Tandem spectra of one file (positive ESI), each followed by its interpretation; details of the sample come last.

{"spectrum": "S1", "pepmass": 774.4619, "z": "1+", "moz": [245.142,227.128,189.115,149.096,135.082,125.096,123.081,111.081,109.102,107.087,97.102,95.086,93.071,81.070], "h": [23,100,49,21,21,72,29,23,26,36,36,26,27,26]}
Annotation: Low-mass fragments fit 149.096 C10H13O+, 111.081 C7H11O+, 109.102 C8H13+, 97.102 C7H13+, 95.086 C7H11+, 81.070 C6H9+. No formula scored well. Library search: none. tR 302 s.

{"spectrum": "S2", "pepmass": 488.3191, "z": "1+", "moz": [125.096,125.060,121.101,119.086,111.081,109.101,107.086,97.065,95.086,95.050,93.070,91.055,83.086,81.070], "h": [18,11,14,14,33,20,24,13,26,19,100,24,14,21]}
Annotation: Ranked ion formulas (unconfirmed): C29H46NO3S+, score 0.58. If right, neutral C29H45NO3S, [M+H]+. Under C29H46NO3S+: fragments: 125.060 C7H9O2+, 119.086 C9H11+, 111.081 C7H11O+, 109.101 C8H13+, 107.086 C8H11+, 97.065 C6H9O+, 95.086 C7H11+, 95.050 C6H7O+, 93.070 C7H9+, 91.055 C7H7+, 83.086 C6H11+, 81.070 C6H9+. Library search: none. tR 312 s.

{"spectrum": "S3", "pepmass": 572.3778, "z": "1+", "moz": [293.211,245.138,227.128,189.112,133.086,125.096,121.065,109.102,107.086,97.102,95.086,93.070,89.060,81.070], "h": [88,52,100,53,39,65,28,31,30,37,29,28,69,27], "assignment": ["C18H29O3+","C12H21O5+","C12H19O4+","C9H17O4+","C6H13O3+","","C8H9O+","C8H13+","C8H11+","C7H13+","C7H11+","C7H9+","C4H9O2+","C6H9+"]}
Annotation: Tentative composition C30H54NO9+. This spectrum alone may not be enough to confirm it. tR 319 s.

{"spectrum": "S4", "pepmass": 434.3850, "z": "1+", "moz": [419.373,195.123,177.115,176.102,175.097,149.025,133.086,131.072,107.072,97.102,95.087,89.060,87.045,85.102], "h": [16,16,7,3,45,3,17,10,12,4,3,60,100,17], "assignment": ["","C8H19O5+","","","C8H15O4+","","","","","","","","C4H7O2+","C6H13+"]}
Annotation: Ion C24H52NO5+, likely [M+NH4]+ of C24H48O5; structure open. tR 396 s.
Ranked candidates for C24H48O5 [M+NH4]+: 0.41 2-[2-(2-hexadecoxyethoxy)ethoxy]ethyl acetate, CCCCCCCCCCCCCCCCOCCOCCOCCOC(C)=O | 0.59 other

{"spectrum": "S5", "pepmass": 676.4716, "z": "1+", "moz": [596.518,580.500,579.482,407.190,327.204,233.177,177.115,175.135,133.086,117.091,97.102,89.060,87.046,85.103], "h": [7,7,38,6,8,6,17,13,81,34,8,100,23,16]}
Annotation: Low-mass fragments fit 133.086 C6H13O3+, 117.091 C6H13O2+, 89.060 C4H9O2+. Often a marker: 133.086 (polyethylene glycol unit), 89.060 (polyethylene glycol unit); isomers are possible. No formula scored well. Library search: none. tR 423 s.

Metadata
Listed for the study as a whole: Homo sapiens, environmental samples
Mass spectrometer: Orbitrap (Q-Exactive)
Preparation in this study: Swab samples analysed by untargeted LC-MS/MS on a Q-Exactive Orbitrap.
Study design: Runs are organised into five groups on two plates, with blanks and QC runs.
Sample: material: swab
Accession: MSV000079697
